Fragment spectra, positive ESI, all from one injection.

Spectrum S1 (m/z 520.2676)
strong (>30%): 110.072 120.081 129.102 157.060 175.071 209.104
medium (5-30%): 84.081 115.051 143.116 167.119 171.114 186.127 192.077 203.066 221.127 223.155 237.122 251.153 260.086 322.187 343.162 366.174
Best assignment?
By mass alone: 167.119 C9H15N2O+, 120.081 C8H10N+, 84.081 C5H10N+. Retention 3.4 min.

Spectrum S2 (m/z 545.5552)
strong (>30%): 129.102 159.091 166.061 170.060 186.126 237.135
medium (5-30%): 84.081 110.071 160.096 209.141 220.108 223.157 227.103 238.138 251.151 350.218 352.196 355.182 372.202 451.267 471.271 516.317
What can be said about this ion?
By mass alone: 84.081 C5H10N+. Retention 3.8 min.

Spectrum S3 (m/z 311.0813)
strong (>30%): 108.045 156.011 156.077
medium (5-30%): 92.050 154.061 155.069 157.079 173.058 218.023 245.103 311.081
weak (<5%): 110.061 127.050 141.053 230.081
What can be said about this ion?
[M+H]+ of C12H14N4O4S, probably Sulfadimethoxine, COc1cc(NS(=O)(=O)c2ccc(N)cc2)nc(OC)n1. Likely class: Benzene and substituted derivatives. (p = 0.79). Retention 3.9 min.
Possible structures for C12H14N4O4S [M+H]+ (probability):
  Sulfadimethoxine, COc1cc(NS(=O)(=O)c2ccc(N)cc2)nc(OC)n1 0.79
  sulphamoprine, COc1cc(OC)nc(NS(=O)(=O)c2ccc(N)cc2)n1 0.09
  Sulfadoxine, COc1ncnc(NS(=O)(=O)c2ccc(N)cc2)c1OC 0.05
  none of these 0.07
Peak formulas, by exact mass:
  92.050 C6H6N+
  108.045 C6H6NO+
  127.050 C5H7N2O2+
  154.061 C6H8N3O2+
  155.069 C8H11O3+
  156.011 C6H6NO2S+
  156.077 C6H10N3O2+
  218.023 C6H8N3O4S+ loss of C6H7N
  245.103 C12H13N4O2+ loss of H2O2S
  311.081 C12H15N4O4S+ precursor

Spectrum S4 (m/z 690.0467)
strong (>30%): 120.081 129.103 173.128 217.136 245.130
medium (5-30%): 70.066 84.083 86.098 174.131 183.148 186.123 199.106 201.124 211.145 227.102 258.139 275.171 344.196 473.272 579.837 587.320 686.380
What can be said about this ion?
By mass alone: 120.081 C8H10N+, 86.098 C5H12N+, 70.066 C4H8N+. Retention 4.1 min.

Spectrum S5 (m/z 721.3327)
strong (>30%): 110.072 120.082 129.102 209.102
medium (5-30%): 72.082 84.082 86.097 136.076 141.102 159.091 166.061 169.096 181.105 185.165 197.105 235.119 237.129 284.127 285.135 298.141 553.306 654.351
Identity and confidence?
By mass alone: 136.076 C8H10NO+, 86.097 C5H12N+, 84.082 C5H10N+, 72.082 C4H10N+. Retention 4.9 min.

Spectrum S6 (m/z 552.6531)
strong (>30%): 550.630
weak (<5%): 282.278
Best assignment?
Likely inorganic or metal-containing ion. This scan alone may not settle the call. (p = 0.74). Retention 9.4 min.

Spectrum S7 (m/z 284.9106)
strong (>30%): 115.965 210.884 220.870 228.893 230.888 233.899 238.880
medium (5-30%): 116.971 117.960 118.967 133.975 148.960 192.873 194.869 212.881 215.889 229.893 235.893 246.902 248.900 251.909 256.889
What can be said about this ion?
Likely inorganic or metal-containing ion. (p = 0.80). Retention 11.0 min.

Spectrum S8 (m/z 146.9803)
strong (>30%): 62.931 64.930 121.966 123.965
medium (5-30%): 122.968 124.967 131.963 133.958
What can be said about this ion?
Likely inorganic or metal-containing ion. (p = 0.80). Retention 12.2 min.

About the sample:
Source: Homo sapiens
Mass spectrometer: impact
Study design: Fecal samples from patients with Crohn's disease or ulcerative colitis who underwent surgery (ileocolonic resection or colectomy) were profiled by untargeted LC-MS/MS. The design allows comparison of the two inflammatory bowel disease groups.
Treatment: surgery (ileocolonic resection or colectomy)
Material: feces
Clinical group: ulcerative colitis
Dataset: SEED Grants - IBD Fecal
